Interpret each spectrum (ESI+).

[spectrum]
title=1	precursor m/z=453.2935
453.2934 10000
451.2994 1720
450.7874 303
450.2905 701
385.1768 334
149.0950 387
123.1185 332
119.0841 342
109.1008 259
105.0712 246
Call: Low-mass fragments fit 109.1008 C8H13+. Observed at 466 s.

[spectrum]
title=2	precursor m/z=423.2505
421.2891 444
255.0603 179
237.0513 298
198.9993 735 <C4H8O7P+>
181.9931 378
180.9892 10000 <C4H6O6P+>
163.9827 194
162.9792 3745 <C4H4O5P+>
152.9939 2639 <C3H6O5P+>
134.9841 1666 <C3H4O4P+>
Call: [M+H]+ of C20H39O7P; best candidate, uncertain: dibutyl 2-dibutoxyphosphorylbutanedioate, CCCCOC(=O)CC(C(=O)OCCCC)P(=O)(OCCCC)OCCCC. Likely class: Organic phosphonic acids and derivatives. Observed at 483 s.
Chance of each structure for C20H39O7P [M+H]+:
0.64 dibutyl 2-dibutoxyphosphorylbutanedioate, CCCCOC(=O)CC(C(=O)OCCCC)P(=O)(OCCCC)OCCCC
0.36 none of these

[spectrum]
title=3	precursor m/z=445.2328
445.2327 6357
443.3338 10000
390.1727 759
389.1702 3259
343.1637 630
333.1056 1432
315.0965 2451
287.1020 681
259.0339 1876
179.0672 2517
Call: Ion formula probably C20H39NaO7P+. Observed at 483 s.

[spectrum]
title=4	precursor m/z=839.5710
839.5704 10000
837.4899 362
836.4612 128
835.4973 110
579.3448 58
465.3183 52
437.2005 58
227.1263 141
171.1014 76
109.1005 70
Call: Low-mass fragments fit 171.1014 C9H15O3+, 109.1005 C8H13+. Observed at 464 s.

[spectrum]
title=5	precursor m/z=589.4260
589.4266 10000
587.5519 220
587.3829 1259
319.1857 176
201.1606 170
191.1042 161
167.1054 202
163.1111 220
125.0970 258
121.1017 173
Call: Low-mass fragments fit 121.1017 C9H13+. Observed at 484 s.

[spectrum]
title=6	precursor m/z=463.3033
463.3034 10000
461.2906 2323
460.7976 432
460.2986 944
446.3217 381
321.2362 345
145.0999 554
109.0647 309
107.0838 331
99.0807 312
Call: Low-mass fragments fit 109.0647 C7H9O+, 99.0807 C6H11O+. Observed at 480 s.

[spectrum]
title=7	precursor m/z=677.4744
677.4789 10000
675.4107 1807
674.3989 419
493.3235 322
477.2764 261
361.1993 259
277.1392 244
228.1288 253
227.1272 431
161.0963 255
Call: Not annotated. Observed at 483 s.

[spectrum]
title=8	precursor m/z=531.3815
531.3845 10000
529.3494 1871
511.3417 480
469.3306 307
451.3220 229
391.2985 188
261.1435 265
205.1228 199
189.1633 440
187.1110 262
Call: No annotation. Observed at 489 s.

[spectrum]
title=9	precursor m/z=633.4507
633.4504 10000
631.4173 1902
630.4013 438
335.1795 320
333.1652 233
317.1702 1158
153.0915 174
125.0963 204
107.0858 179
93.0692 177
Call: Low-mass fragments fit 153.0915 C9H13O2+, 125.0963 C8H13O+, 107.0858 C8H11+, 93.0692 C7H9+. Observed at 485 s.

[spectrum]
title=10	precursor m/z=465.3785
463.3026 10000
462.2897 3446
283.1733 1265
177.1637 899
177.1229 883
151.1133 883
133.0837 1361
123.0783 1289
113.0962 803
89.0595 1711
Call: Low-mass fragments fit 113.0962 C7H13O+, 89.0595 C4H9O2+. Observed at 473 s.

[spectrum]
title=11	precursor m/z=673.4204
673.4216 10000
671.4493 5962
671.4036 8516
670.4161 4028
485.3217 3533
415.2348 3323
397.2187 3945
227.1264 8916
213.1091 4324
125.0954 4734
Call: Unassigned. Observed at 480 s.

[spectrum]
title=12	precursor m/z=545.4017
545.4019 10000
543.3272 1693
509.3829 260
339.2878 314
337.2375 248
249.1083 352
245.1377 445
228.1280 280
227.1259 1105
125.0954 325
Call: No confident match or formula. Observed at 488 s.

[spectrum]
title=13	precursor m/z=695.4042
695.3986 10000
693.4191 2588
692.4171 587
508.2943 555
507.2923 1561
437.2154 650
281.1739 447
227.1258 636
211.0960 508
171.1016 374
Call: Low-mass fragments fit 171.1016 C9H15O3+. Observed at 477 s.

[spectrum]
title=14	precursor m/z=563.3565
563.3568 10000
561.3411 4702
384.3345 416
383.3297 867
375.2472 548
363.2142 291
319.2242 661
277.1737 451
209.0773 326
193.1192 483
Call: Ion formula probably C30H52NaO8+. This scan alone may not settle the call. Observed at 478 s.

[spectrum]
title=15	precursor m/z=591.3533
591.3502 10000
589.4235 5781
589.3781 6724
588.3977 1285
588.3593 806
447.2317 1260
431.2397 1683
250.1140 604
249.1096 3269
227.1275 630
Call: No confident match or formula. Observed at 479 s.

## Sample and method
Organism: Homo sapiens
Acquired on: maXis
Preparation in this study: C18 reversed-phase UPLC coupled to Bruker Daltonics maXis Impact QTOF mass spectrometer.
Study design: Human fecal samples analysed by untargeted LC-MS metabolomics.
Material: feces
Method: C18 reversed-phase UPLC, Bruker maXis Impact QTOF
Study: ONR - Human- QTOF
